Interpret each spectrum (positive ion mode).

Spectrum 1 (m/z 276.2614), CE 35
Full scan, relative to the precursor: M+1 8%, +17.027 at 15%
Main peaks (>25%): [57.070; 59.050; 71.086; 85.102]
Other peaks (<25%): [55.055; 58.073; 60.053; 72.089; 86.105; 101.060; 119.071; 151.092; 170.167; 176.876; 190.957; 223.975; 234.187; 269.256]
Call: C16H35O3+; most likely C16H34O3 as [M+H]+. No structure assigned. The selected precursor is its M+1 isotope peak. Confidence 0.92. RT = 13.1 min

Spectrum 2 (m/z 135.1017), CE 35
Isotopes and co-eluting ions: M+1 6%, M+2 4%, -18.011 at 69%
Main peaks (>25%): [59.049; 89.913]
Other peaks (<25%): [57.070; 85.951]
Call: C6H15O3+; most likely C6H14O3 as [M+H]+. No structure assigned. Confidence 0.83. RT = 13.2 min.
Possible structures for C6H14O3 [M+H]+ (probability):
- 1,2,6-Hexanetriol, OCCCCC(O)CO: 0.35
- Diglyme, COCCOCCOC: 0.12
- poly(propylene glycol) macromolecule, CC(O)COC(C)CO: 0.03
- not listed: 0.50
Peak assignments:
- m/z 57.070 C4H9+ (C2H6O3 lost)
- m/z 59.049 C3H7O+ (C3H8O2 lost)

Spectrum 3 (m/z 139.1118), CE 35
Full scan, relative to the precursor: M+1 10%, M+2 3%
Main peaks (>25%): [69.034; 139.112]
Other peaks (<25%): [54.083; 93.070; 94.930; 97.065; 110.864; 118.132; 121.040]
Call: [M+H]+ of C9H14O; best candidate, uncertain: Isophorone, CC1=CC(=O)CC(C)(C)C1. Confidence 0.52. RT = 13.2 min.
Possible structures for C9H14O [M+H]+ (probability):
- Isophorone, CC1=CC(=O)CC(C)(C)C1: 0.52
- 3,4,5-trimethylcyclohex-2-en-1-one, CC1=CC(=O)CC(C)C1C: 0.07
- 4-ethyl-3,4-dimethylcyclopent-2-en-1-one, CCC1(C)CC(=O)C=C1C: 0.05
- 5-ethyl-3-methylcyclohex-2-en-1-one, CCC1CC(=O)C=C(C)C1: 0.03
- not listed: 0.33
Peak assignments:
- m/z 69.034 C4H5O+ (C5H10 lost)
- m/z 93.070 C7H9+ (C2H6O lost)
- m/z 97.065 C6H9O+ (C3H6 lost)
- m/z 139.112 C9H15O+ (precursor)

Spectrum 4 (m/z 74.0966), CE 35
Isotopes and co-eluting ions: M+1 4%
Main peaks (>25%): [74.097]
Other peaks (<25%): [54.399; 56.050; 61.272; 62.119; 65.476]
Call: The ion is C4H12N+. This scan alone may not settle the call. RT = 13.2 min

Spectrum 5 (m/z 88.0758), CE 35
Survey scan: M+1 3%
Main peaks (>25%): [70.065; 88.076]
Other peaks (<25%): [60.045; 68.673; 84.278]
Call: C4H10NO+; most likely C4H9NO as [M+H]+. No structure assigned. Confidence 0.98. RT = 13.2 min.
Peak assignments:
- m/z 60.045 C2H6NO+ (C2H4 lost)
- m/z 70.065 C4H8N+ (H2O lost)
- m/z 88.076 C4H10NO+ (precursor)

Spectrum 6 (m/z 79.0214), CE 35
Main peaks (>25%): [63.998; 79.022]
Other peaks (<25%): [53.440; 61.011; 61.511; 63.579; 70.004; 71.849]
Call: [M+H]+ of C2H6OS; a weak lead is Dimethyl sulfoxide, C[S+](C)[O-] or something close to it. Confidence 0.53. RT = 13.2 min.
Possible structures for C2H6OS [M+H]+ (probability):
- Dimethyl sulfoxide, C[S+](C)[O-]: 0.48
- 2-Mercaptoethanol, OCCS: 0.16
- C=[SH](C)=O: 0.04
- not listed: 0.32
Peak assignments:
- m/z 61.011 C2H5S+ (H2O lost)
- m/z 79.022 C2H7OS+ (precursor)

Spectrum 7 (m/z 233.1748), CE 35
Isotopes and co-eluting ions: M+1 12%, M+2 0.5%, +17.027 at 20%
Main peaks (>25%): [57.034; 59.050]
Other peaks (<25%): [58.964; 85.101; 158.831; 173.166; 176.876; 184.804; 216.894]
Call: The ion is C12H25O4+. This scan alone may not settle the call. Confidence 0.97. RT = 13.2 min.
Peak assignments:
- m/z 57.034 C3H5O+
- m/z 59.050 C3H7O+
- m/z 85.101 C6H13+

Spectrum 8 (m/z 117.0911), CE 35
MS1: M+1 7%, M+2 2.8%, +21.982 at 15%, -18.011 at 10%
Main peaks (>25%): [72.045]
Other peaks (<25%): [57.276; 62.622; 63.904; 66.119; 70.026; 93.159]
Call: C6H13O2+; most likely C6H12O2 as [M+H]+. No structure assigned. Some main peaks are unassigned, so the spectrum may be mixed. RT = 13.2 min

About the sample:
Species: Vibrio cholerae
Mass spectrometer: Thermo Fusion Orbitrap
Study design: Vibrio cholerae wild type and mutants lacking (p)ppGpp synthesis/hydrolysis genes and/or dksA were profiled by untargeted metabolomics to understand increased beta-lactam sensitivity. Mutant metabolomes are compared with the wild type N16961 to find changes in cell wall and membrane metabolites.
Material: bacterial cells
Method: hilic pos
Genotype: wild type
Strain: N16961 background
Data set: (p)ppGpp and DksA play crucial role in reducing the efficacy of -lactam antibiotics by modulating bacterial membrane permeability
